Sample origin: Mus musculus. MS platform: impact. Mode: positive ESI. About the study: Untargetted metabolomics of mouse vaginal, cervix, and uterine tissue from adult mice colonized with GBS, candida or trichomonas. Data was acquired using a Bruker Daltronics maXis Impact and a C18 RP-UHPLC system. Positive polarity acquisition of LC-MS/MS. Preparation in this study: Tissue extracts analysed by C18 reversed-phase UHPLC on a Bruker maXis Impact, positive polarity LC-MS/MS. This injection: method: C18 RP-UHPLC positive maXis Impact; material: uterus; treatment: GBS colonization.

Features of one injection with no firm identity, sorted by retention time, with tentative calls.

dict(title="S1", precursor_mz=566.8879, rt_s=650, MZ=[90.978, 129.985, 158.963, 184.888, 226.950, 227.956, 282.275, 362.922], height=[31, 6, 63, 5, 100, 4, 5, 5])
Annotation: Reads as inorganic or metal-containing ion. Estimated probability 0.80.

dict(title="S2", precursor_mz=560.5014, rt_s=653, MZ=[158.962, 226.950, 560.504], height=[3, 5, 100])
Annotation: Reads as inorganic or metal-containing ion. A better scan would help confirm this. Estimated probability 0.78.

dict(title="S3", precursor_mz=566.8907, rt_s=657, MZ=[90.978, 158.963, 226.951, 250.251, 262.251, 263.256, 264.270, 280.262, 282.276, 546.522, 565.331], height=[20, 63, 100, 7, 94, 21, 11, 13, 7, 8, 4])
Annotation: Reads as inorganic or metal-containing ion. A better scan would help confirm this. Estimated probability 0.73.

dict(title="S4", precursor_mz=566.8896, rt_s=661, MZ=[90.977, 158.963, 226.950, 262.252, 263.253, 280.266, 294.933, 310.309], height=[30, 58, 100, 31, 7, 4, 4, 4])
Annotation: Reads as inorganic or metal-containing ion. Estimated probability 0.80.

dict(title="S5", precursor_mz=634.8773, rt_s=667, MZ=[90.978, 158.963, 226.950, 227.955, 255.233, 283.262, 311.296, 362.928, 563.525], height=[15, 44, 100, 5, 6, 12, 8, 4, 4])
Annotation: Reads as inorganic or metal-containing ion. Estimated probability 0.80.

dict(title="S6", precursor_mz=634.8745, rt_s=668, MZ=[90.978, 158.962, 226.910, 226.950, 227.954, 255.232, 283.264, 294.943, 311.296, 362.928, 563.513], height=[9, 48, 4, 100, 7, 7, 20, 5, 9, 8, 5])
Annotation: Reads as inorganic or metal-containing ion. Estimated probability 0.80.

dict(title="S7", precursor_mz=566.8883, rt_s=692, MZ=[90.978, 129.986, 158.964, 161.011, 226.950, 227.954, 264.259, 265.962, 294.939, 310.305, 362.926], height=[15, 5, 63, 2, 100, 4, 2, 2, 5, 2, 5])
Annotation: Reads as inorganic or metal-containing ion. Estimated probability 0.80.

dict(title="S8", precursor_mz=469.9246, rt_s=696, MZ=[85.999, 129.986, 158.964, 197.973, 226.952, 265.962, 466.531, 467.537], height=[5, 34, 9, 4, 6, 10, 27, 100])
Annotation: Reads as inorganic or metal-containing ion. Estimated probability 0.80.
